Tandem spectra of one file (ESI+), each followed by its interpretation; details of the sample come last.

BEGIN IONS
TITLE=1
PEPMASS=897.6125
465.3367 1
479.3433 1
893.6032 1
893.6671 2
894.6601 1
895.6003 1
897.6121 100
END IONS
Best ion formula, uncertain: C44H90NaO16+. This ion alone may not settle the call. Elutes at 416 s.

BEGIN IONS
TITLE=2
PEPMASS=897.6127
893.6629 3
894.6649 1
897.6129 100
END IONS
Best ion formula, uncertain: C44H90NaO16+. This ion alone may not settle the call. Elutes at 417 s.

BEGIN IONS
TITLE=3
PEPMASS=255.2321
81.0700 60 C6H9+ loss of C10H22O2
83.0839 43
84.0893 16
85.1013 52 C6H13+ loss of C10H18O2
88.0751 21
97.0651 21 C6H9O+ loss of C10H22O
97.0983 28
101.0600 15 C5H9O2+ loss of C11H22
102.0891 27
109.1020 15 C8H13+ loss of C8H18O2
111.0838 21
111.1164 24 C8H15+ loss of C8H16O2
121.1004 23 C9H13+ loss of C7H18O2
135.1165 40 C10H15+ loss of C6H16O2
139.1127 57 C9H15O+ loss of C7H16O
149.1338 24
153.1229 37
219.2107 73 C16H27+ loss of 2 H2O
220.2129 16
237.2185 100
238.2301 28
255.2312 19 C16H31O2+ precursor
END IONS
The ion is C16H31O2+. Elutes at 418 s.

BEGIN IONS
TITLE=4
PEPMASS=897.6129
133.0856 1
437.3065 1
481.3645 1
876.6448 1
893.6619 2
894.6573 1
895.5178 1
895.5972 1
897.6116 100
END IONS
Best ion formula, uncertain: C44H90NaO16+. This ion alone may not settle the call. Elutes at 418 s.

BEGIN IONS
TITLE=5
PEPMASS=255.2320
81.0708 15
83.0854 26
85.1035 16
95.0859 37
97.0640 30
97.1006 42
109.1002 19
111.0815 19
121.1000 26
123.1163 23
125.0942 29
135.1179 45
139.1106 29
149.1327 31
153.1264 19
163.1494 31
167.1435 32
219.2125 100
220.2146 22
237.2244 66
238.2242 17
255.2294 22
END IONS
The ion is C16H31O2+. A better scan would help confirm this. Elutes at 419 s.

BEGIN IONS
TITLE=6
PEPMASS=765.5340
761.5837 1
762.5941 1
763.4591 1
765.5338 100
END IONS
The ion is C38H78NaO13+. This ion alone may not settle the call. Elutes at 419 s.

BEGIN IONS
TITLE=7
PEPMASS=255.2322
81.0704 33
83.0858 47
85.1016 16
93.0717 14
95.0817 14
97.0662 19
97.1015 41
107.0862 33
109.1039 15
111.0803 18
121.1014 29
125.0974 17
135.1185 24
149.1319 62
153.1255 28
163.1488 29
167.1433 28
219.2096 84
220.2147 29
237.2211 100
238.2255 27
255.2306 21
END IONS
The ion is C16H31O2+. A better scan would help confirm this. Elutes at 420 s.

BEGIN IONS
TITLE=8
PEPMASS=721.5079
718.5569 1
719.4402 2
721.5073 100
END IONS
The ion is C36H74NaO12+. This ion alone may not settle the call. Elutes at 421 s.

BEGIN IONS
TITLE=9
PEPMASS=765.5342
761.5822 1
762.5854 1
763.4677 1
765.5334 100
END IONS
Best ion formula, uncertain: C38H78NaO13+. This ion alone may not settle the call. Elutes at 421 s.

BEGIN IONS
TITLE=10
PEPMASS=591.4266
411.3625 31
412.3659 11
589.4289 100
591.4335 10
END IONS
Ion C35H59O7+, likely [M+H]+ of C35H58O7; structure open. Some main peaks are unassigned, so the spectrum may be mixed. Elutes at 424 s.

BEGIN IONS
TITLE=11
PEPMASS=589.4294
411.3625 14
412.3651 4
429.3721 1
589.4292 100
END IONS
Best ion formula, uncertain: C30H62NaO9+. This ion alone may not settle the call. Elutes at 424 s.

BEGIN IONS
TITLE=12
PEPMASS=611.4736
85.1013 8 C6H13+
89.0600 63 C4H9O2+
97.1026 5
99.1149 4
117.0887 9
131.0703 7 C6H11O3+
133.0865 57 C6H13O3+
177.1130 32 C8H17O4+
197.2255 5
221.1360 14
241.2517 10 C16H33O+
265.1628 9
283.1751 7 C12H27O7+
285.2780 36 C18H37O2+
327.2024 4 C14H31O8+
329.3059 21 C20H41O3+
371.2313 7
415.2566 23
416.2545 7
567.4521 6
609.3784 5
611.4749 100 C32H67O10+ precursor
END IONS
[M+H]+ of C32H66O10; probably CCCCCCCCCCCCCCOCCOCCOCCOCCOCCOCCOCCOCCOCCO or a near isomer. Likely class: Organooxygen compounds. Elutes at 425 s.
Structure candidates for C32H66O10 [M+H]+, most likely first: CCCCCCCCCCCCCCOCCOCCOCCOCCOCCOCCOCCOCCOCCO: 0.71; none of these: 0.29

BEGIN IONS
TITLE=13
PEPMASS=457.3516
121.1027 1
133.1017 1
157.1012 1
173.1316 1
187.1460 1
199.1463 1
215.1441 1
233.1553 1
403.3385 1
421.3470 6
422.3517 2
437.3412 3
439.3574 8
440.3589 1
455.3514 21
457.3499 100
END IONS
Best ion formula, uncertain: C24H50NaO6+. This ion alone may not settle the call. Elutes at 425 s.

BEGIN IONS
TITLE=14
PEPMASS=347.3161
85.1006 10 C6H13+
89.0598 100
99.1175 5 C7H15+
107.0724 5
113.1374 4
127.1502 7
133.0848 35
151.0973 100 C6H15O4+ loss of C14H28
152.1026 4
155.1772 5
197.2239 9
347.3123 27 C20H43O4+ precursor
END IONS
Ion C20H43O4+, likely [M+H]+ of C20H42O4; structure open. A better scan would help confirm this. Elutes at 431 s.
Structure candidates for C20H42O4 [M+H]+, most likely first: 2-[2-(2-tetradecoxyethoxy)ethoxy]ethanol, CCCCCCCCCCCCCCOCCOCCOCCO: 0.34; 2-[2-(2-tetradecan-5-yloxyethoxy)ethoxy]ethanol, CCCCCCCCCC(CCCC)OCCOCCOCCO: 0.03; none of these: 0.63

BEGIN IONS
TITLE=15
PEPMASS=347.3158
85.1007 11 C6H13+
89.0596 54
90.0612 4
97.1009 4
99.1166 7 C7H15+
107.0740 4
133.0856 28
151.0969 100 C6H15O4+ loss of C14H28
152.1009 6
197.2270 4 C14H29+ loss of C6H14O4
347.3198 16 C20H43O4+ precursor
END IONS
[M+H]+ of C20H42O4; probably 2-[2-(2-tetradecoxyethoxy)ethoxy]ethanol, CCCCCCCCCCCCCCOCCOCCOCCO or a near isomer. Likely class: Organooxygen compounds. Elutes at 431 s.
Structure candidates for C20H42O4 [M+H]+, most likely first: 2-[2-(2-tetradecoxyethoxy)ethoxy]ethanol, CCCCCCCCCCCCCCOCCOCCOCCO: 0.71; none of these: 0.29

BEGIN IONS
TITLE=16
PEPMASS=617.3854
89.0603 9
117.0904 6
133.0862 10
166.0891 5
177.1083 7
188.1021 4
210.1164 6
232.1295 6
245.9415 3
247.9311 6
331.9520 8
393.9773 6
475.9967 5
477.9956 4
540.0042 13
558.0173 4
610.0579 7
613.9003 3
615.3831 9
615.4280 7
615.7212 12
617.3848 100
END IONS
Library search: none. No formula scored well. Low-mass fragments fit 133.0862 C6H13O3+, 89.0603 C4H9O2+. Elutes at 433 s.

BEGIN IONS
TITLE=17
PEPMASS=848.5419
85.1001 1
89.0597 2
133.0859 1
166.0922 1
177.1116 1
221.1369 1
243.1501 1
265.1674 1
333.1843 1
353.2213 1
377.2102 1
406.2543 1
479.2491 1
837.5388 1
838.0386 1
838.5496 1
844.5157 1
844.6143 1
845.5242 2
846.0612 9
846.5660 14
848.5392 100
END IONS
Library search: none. No formula scored well. Low-mass fragments fit 133.0859 C6H13O3+, 89.0597 C4H9O2+. Elutes at 435 s.

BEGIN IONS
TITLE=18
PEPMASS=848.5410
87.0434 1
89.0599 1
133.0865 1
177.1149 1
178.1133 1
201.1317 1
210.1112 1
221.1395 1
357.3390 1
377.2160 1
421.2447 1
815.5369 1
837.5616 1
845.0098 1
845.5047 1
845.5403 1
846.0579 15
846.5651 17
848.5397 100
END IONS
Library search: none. No formula scored well. Low-mass fragments fit 133.0865 C6H13O3+, 89.0599 C4H9O2+. Elutes at 435 s.

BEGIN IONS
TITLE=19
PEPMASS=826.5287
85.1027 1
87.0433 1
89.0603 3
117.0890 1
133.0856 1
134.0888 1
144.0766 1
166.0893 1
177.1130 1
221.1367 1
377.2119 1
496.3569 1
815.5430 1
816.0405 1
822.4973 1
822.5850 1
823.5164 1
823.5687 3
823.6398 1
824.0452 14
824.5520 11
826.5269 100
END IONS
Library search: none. No formula scored well. Low-mass fragments fit 144.0766 C5H10N3O2+, 89.0603 C4H9O2+. Elutes at 436 s.

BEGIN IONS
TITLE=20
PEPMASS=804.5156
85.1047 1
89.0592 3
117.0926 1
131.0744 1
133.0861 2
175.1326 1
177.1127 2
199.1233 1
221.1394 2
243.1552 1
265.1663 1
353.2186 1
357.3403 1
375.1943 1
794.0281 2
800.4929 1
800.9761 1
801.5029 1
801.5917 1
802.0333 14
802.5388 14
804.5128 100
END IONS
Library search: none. No formula scored well. Low-mass fragments fit 133.0861 C6H13O3+, 89.0592 C4H9O2+. Elutes at 436 s.

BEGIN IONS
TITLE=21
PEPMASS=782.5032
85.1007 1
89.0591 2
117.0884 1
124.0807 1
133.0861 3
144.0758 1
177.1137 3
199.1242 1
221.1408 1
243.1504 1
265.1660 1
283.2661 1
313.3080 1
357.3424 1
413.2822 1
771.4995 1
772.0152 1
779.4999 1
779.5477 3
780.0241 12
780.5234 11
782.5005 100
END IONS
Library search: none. No formula scored well. Low-mass fragments fit 133.0861 C6H13O3+, 89.0591 C4H9O2+, 85.1007 C6H13+. Elutes at 437 s.

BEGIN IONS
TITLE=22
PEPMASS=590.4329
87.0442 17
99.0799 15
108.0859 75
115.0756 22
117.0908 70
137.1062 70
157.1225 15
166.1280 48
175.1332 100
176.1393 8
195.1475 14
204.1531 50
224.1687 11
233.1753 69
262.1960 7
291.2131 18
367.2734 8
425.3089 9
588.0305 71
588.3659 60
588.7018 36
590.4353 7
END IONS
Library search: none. No formula scored well. Low-mass fragments fit 157.1225 C9H17O2+, 115.0756 C6H11O2+, 87.0442 C4H7O2+. Elutes at 438 s.
